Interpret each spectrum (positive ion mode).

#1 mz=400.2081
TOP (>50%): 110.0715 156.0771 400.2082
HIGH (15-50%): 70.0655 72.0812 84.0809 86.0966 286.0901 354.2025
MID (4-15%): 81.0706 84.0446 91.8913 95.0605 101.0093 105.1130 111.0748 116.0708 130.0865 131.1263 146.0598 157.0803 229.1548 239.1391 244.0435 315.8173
Precursor loses CH2O2 to 354.2025. Formula candidates: C18H30N3O7+ (score 0.85, explains 69%). If right, neutral C18H29N3O7, [M+H]+. If C18H30N3O7+: fragment formulas: 354.2025 C17H28N3O5+, 239.1391 C12H19N2O3+, 229.1548 C11H21N2O3+, 156.0771 C6H10N3O2+, 146.0598 C9H8NO+, 130.0865 C6H12NO2+, 116.0708 C5H10NO2+, 110.0715 C5H8N3+, 95.0605 C5H7N2+, 86.0966 C5H12N+, 84.0809 C5H10N+, 84.0446 C4H6NO+, 81.0706 C6H9+, 72.0812 C4H10N+, 70.0655 C4H8N+. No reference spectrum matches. tR 2.0 min.

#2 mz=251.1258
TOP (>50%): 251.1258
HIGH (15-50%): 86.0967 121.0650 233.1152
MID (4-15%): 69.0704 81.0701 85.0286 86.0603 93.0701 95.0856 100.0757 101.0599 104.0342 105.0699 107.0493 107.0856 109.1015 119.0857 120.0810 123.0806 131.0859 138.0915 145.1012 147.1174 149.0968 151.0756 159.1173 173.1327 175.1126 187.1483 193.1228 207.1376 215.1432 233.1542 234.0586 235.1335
Precursor loses H2O to 233.1152. By mass alone: 145.1012 C11H13+, 123.0806 C8H11O+, 120.0810 C8H10N+, 109.1015 C8H13+, 107.0856 C8H11+, 101.0599 C5H9O2+, 100.0757 C5H10NO+, 95.0856 C7H11+, 93.0701 C7H9+, 86.0967 C5H12N+, 86.0603 C4H8NO+, 85.0286 C4H5O2+, 81.0701 C6H9+, 69.0704 C5H9+. Commonly read as 120.0810 (phenylalanine immonium), 86.0967 (leucine or isoleucine immonium), though other structures fit. No confident formula. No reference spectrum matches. tR 2.2 min.

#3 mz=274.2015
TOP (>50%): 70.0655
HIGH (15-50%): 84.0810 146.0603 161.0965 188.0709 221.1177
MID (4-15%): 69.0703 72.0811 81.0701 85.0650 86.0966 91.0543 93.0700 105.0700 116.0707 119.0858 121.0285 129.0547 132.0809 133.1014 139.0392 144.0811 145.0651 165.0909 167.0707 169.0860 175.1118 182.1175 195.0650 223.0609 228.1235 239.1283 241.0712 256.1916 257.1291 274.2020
Ion formula probably C14H28NO4+. tR 2.2 min.
Peaks: 274.2020 = C14H28NO4+ precursor | 256.1916 = C14H26NO3+ (loss of H2O) | 175.1118 = C12H15O+ (loss of C2H13NO3) | 161.0965 = C11H13O+ | 145.0651 = C10H9O+ | 144.0811 = C10H10N+ | 139.0392 = C7H7O3+ | 133.1014 = C10H13+ | 132.0809 = C9H10N+ | 129.0547 = C6H9O3+ | 121.0285 = C7H5O2+ | 119.0858 = C9H11+ | 116.0707 = C5H10NO2+ | 105.0700 = C8H9+ | 93.0700 = C7H9+ | 91.0543 = C7H7+ | 86.0966 = C5H12N+ | 85.0650 = C5H9O+ | 84.0810 = C5H10N+ | 81.0701 = C6H9+ | 72.0811 = C4H10N+ | 70.0655 = C4H8N+ | 69.0703 = C5H9+

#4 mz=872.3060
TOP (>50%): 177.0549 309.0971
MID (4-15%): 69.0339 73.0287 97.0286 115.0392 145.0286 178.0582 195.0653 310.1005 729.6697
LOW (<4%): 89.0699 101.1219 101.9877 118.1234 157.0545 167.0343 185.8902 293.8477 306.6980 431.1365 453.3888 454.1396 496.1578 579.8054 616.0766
C35H54NO24+; most likely C35H50O24 as [M+NH4]+. No structure assigned. Class: Cinnamic acids and derivatives. tR 2.3 min.
Peaks: 309.0971 = C15H17O7+ | 195.0653 = C10H11O4+ | 177.0549 = C10H9O3+ | 145.0286 = C9H5O2+ | 115.0392 = C5H7O3+ | 97.0286 = C5H5O2+ | 73.0287 = C3H5O2+ | 69.0339 = C4H5O+

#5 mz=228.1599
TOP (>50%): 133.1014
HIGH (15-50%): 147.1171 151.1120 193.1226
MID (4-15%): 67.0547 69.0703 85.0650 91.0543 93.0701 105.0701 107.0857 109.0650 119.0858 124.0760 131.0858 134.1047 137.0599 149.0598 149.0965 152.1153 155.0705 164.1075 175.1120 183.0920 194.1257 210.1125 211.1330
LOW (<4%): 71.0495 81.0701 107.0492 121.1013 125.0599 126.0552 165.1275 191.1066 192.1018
[M+NH4]+ of C12H18O3; best candidate, uncertain: Jasmonic acid, CCC=CCC1C(=O)CCC1CC(=O)O. tR 2.3 min.
Chance of each structure for C12H18O3 [M+NH4]+: Jasmonic acid, CCC=CCC1C(=O)CCC1CC(=O)O 0.68 | not listed 0.32
Peaks: 211.1330 = C12H19O3+ (loss of NH3) | 193.1226 = C12H17O2+ (loss of H2O + NH3) | 175.1120 = C12H15O+ (loss of 2 H2O + NH3) | 164.1075 = C10H14NO+ (loss of C2H8O2) | 155.0705 = C8H11O3+ (loss of C4H11N) | 151.1120 = C10H15O+ (loss of C2H7NO2) | 149.0965 = C10H13O+ (loss of C2H9NO2) | 147.1171 = C11H15+ (loss of CH7NO3) | 133.1014 = C10H13+ (loss of C2H9NO3) | 131.0858 = C10H11+ (loss of C2H11NO3) | 119.0858 = C9H11+ | 109.0650 = C7H9O+ | 107.0857 = C8H11+ | 105.0701 = C8H9+ | 93.0701 = C7H9+ | 91.0543 = C7H7+ | 85.0650 = C5H9O+ | 69.0703 = C5H9+ | 67.0547 = C5H7+

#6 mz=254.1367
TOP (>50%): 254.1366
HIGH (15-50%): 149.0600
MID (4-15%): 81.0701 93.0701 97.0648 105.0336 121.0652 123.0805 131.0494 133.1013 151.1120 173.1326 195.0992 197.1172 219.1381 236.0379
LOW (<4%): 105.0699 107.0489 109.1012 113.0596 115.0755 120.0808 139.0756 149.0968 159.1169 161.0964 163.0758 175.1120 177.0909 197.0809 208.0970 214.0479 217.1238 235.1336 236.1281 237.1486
Ion formula probably C11H21NNaO4+. This ion alone may not settle the call. tR 2.4 min.
Peaks: 254.1366 = C11H21NNaO4+ precursor | 197.1172 = C11H17O3+ (loss of H4NNaO) | 195.0992 = C9H16NaO3+ (loss of C2H5NO) | 177.0909 = C11H13O2+ (loss of H8NNaO2) | 163.0758 = C10H11O2+ (loss of CH10NNaO2) | 161.0964 = C11H13O+ (loss of H8NNaO3) | 151.1120 = C10H15O+ | 149.0968 = C10H13O+ | 149.0600 = C9H9O2+ | 139.0756 = C8H11O2+ | 133.1013 = C10H13+ | 131.0494 = C9H7O+ | 123.0805 = C8H11O+ | 121.0652 = C8H9O+ | 120.0808 = C8H10N+ | 115.0755 = C6H11O2+ | 113.0596 = C6H9O2+ | 109.1012 = C8H13+ | 107.0489 = C7H7O+ | 105.0699 = C8H9+ | 105.0336 = C7H5O+ | 97.0648 = C6H9O+ | 93.0701 = C7H9+ | 81.0701 = C6H9+

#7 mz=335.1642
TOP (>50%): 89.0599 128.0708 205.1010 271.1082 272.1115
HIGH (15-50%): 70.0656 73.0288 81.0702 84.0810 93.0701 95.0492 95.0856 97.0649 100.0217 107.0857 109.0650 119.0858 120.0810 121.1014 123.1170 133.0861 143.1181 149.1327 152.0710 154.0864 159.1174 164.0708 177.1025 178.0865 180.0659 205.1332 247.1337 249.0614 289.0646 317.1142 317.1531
Precursor loses H2O to 317.1531. By mass alone: 159.1174 C12H15+, 154.0864 C8H12NO2+, 149.1327 C11H17+, 143.1181 C7H15N2O+, 133.0861 C6H13O3+, 128.0708 C6H10NO2+, 123.1170 C9H15+, 121.1014 C9H13+, 120.0810 C8H10N+, 119.0858 C9H11+, 109.0650 C7H9O+, 107.0857 C8H11+, 97.0649 C6H9O+, 95.0856 C7H11+, 95.0492 C6H7O+, 93.0701 C7H9+, 89.0599 C4H9O2+, 84.0810 C5H10N+, 81.0702 C6H9+, 73.0288 C3H5O2+, 70.0656 C4H8N+. Commonly read as 133.0861 (polyethylene glycol unit), 120.0810 (phenylalanine immonium), 89.0599 (polyethylene glycol unit), though other structures fit. No confident formula. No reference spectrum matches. tR 2.7 min.

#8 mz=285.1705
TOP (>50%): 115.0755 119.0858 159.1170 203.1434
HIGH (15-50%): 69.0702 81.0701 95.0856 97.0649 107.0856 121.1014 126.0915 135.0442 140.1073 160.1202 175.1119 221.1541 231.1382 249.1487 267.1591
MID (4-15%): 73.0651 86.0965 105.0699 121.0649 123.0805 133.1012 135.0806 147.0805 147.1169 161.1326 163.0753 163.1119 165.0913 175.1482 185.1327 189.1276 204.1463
Precursor loses H2O to 267.1591, 2 H2O to 249.1487, 3 H2O to 231.1382, CH2O2 + H2O to 221.1541. By mass alone: 165.0913 C10H13O2+, 163.1119 C11H15O+, 161.1326 C12H17+, 147.1169 C11H15+, 140.1073 C8H14NO+, 135.0806 C9H11O+, 133.1012 C10H13+, 126.0915 C7H12NO+, 123.0805 C8H11O+, 121.1014 C9H13+, 121.0649 C8H9O+, 119.0858 C9H11+, 115.0755 C6H11O2+, 107.0856 C8H11+, 105.0699 C8H9+, 97.0649 C6H9O+, 95.0856 C7H11+, 86.0965 C5H12N+, 81.0701 C6H9+, 73.0651 C4H9O+, 69.0702 C5H9+. No confident formula. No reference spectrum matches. tR 2.7 min.

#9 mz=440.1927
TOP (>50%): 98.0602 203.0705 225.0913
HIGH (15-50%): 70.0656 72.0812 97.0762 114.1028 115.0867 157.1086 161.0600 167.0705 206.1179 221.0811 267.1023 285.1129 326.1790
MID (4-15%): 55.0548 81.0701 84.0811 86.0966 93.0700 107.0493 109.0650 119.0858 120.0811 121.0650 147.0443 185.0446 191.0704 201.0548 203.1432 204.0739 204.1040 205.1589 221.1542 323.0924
Composition C21H30NO9+; not identified further. A better scan would help confirm this. tR 2.7 min.
Peaks: 323.0924 = C19H15O5+ | 225.0913 = C15H13O2+ | 221.1542 = C14H21O2+ | 221.0811 = C12H13O4+ | 206.1179 = C12H16NO2+ | 205.1589 = C14H21O+ | 203.1432 = C14H19O+ | 203.0705 = C12H11O3+ | 201.0548 = C12H9O3+ | 191.0704 = C11H11O3+ | 185.0446 = C8H9O5+ | 167.0705 = C9H11O3+ | 161.0600 = C10H9O2+ | 147.0443 = C9H7O2+ | 121.0650 = C8H9O+ | 119.0858 = C9H11+ | 109.0650 = C7H9O+ | 107.0493 = C7H7O+ | 93.0700 = C7H9+ | 81.0701 = C6H9+ | 55.0548 = C4H7+

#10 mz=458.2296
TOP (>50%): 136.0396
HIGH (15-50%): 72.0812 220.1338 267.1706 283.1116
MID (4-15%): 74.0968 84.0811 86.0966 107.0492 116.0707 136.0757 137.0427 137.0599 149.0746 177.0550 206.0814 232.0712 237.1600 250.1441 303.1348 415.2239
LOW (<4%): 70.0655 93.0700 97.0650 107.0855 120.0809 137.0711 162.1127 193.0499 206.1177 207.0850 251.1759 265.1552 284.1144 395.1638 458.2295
Precursor loses HNCO to 415.2239. By mass alone: 137.0599 C8H9O2+, 136.0757 C8H10NO+, 116.0707 C5H10NO2+, 107.0492 C7H7O+, 86.0966 C5H12N+, 84.0811 C5H10N+, 74.0968 C4H12N+, 72.0812 C4H10N+. Formula candidates: C24H32N3O6+ (score 0.39, explains 89%). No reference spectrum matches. tR 2.9 min.

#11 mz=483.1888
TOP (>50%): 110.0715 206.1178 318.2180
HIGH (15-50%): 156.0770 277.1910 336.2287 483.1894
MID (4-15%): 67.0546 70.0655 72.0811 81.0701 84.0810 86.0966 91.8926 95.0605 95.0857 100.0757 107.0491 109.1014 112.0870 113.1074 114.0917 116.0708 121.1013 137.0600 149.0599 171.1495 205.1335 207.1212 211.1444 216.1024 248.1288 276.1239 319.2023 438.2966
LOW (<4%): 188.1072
By mass alone: 171.1495 C9H19N2O+, 156.0770 C6H10N3O2+, 116.0708 C5H10NO2+, 114.0917 C6H12NO+, 113.1074 C6H13N2+, 112.0870 C5H10N3+, 110.0715 C5H8N3+, 107.0491 C7H7O+, 100.0757 C5H10NO+, 95.0605 C5H7N2+, 86.0966 C5H12N+, 84.0810 C5H10N+, 72.0811 C4H10N+, 70.0655 C4H8N+. Commonly read as 110.0715 (histidine immonium), though other structures fit. No confident formula. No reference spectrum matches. tR 3.0 min.

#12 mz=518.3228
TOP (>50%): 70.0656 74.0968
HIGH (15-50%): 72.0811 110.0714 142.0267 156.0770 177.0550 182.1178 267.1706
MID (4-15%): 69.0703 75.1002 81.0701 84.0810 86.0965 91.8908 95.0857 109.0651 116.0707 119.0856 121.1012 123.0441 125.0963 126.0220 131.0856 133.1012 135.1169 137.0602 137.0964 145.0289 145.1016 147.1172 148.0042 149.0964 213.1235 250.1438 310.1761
By mass alone: 156.0770 C6H10N3O2+, 149.0964 C10H13O+, 147.1172 C11H15+, 145.1016 C11H13+, 137.0602 C8H9O2+, 135.1169 C10H15+, 123.0441 C7H7O2+, 121.1012 C9H13+, 116.0707 C5H10NO2+, 110.0714 C5H8N3+, 95.0857 C7H11+, 86.0965 C5H12N+, 81.0701 C6H9+, 74.0968 C4H12N+, 72.0811 C4H10N+, 70.0656 C4H8N+, 69.0703 C5H9+. Commonly read as 110.0714 (histidine immonium), 70.0656 (proline immonium), though other structures fit. Formula candidates: C28H44N3O6+ (score 0.42, explains 93%). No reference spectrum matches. tR 3.0 min.

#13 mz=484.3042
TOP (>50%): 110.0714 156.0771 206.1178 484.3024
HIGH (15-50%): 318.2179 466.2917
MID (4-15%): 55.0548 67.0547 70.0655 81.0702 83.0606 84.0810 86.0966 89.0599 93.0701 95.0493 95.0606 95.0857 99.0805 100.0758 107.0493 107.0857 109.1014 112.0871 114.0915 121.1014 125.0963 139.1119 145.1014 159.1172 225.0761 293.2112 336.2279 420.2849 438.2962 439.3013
Ion formula probably C24H42N3O7+. A better scan would help confirm this. tR 3.0 min.
Peaks: 484.3024 = C24H42N3O7+ precursor | 466.2917 = C24H40N3O6+ (loss of H2O) | 438.2962 = C23H40N3O5+ (loss of CH2O2) | 336.2279 = C18H30N3O3+ | 318.2179 = C18H28N3O2+ | 293.2112 = C18H29O3+ | 225.0761 = C11H13O5+ | 206.1178 = C12H16NO2+ | 159.1172 = C12H15+ | 156.0771 = C6H10N3O2+ | 145.1014 = C11H13+ | 139.1119 = C9H15O+ | 125.0963 = C8H13O+ | 121.1014 = C9H13+ | 114.0915 = C6H12NO+ | 112.0871 = C5H10N3+ | 110.0714 = C5H8N3+ | 109.1014 = C8H13+ | 107.0857 = C8H11+ | 107.0493 = C7H7O+ | 100.0758 = C5H10NO+ | 99.0805 = C6H11O+ | 95.0857 = C7H11+ | 95.0606 = C5H7N2+ | 95.0493 = C6H7O+ | 93.0701 = C7H9+ | 86.0966 = C5H12N+ | 84.0810 = C5H10N+ | 83.0606 = C4H7N2+ | 81.0702 = C6H9+ | 70.0655 = C4H8N+ | 67.0547 = C5H7+ | 55.0548 = C4H7+

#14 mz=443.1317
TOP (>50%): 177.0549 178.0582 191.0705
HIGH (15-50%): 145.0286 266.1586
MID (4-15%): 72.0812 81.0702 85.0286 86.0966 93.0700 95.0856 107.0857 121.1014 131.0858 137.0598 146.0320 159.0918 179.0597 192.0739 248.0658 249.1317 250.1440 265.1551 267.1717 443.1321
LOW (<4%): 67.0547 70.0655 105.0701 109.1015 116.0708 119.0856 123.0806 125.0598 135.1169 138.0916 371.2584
Ion formula probably C21H24NaO9+. tR 3.2 min.
Peaks: 443.1321 = C21H24NaO9+ precursor | 191.0705 = C11H11O3+ | 177.0549 = C10H9O3+ | 145.0286 = C9H5O2+ | 137.0598 = C8H9O2+ | 131.0858 = C10H11+ | 121.1014 = C9H13+ | 107.0857 = C8H11+ | 95.0856 = C7H11+ | 93.0700 = C7H9+ | 85.0286 = C4H5O2+ | 81.0702 = C6H9+

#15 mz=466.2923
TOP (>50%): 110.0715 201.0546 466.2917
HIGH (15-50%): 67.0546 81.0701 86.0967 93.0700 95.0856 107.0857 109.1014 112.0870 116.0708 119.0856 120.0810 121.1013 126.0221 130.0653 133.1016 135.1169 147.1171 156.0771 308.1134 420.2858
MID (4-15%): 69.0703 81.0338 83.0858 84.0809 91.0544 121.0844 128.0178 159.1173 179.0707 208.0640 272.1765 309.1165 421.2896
Precursor loses CH2O2 to 420.2858. Formula candidates: C24H40N3O6+ (score 0.61, explains 95%). If right, neutral C24H39N3O6, [M+H]+. If C24H40N3O6+: fragment formulas: 420.2858 C23H38N3O4+, 308.1134 C15H18NO6+, 272.1765 C16H22N3O+, 201.0546 C12H9O3+, 179.0707 C10H11O3+, 159.1173 C12H15+, 156.0771 C6H10N3O2+, 147.1171 C11H15+, 135.1169 C10H15+, 133.1016 C10H13+, 130.0653 C9H8N+, 121.1013 C9H13+, 120.0810 C8H10N+, 119.0856 C9H11+, 116.0708 C5H10NO2+, 112.0870 C5H10N3+, 110.0715 C5H8N3+, 109.1014 C8H13+, 107.0857 C8H11+, 95.0856 C7H11+, 93.0700 C7H9+, 91.0544 C7H7+, 86.0967 C5H12N+, 84.0809 C5H10N+, 83.0858 C6H11+, 81.0701 C6H9+, 81.0338 C5H5O+, 69.0703 C5H9+, 67.0546 C5H7+. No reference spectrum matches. tR 3.3 min.

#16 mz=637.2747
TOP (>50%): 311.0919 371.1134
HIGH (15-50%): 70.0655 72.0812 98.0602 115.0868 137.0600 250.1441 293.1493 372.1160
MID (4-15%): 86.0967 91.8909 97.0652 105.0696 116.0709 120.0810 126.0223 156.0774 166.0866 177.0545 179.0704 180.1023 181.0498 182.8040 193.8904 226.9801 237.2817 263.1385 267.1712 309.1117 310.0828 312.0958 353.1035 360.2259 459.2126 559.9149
By mass alone: 166.0866 C9H12NO2+, 156.0774 C6H10N3O2+, 137.0600 C8H9O2+, 120.0810 C8H10N+, 116.0709 C5H10NO2+, 115.0868 C5H11N2O+, 105.0696 C8H9+, 98.0602 C5H8NO+, 97.0652 C6H9O+, 86.0967 C5H12N+, 72.0812 C4H10N+, 70.0655 C4H8N+. Commonly read as 70.0655 (proline immonium), though other structures fit. No confident formula. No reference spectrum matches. tR 3.5 min.

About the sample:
Sample origin: Mus musculus
Instrument: Q Exactive
Sample: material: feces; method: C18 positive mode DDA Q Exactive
Study: Maternal Infant Mouse Antibiotics
Accession: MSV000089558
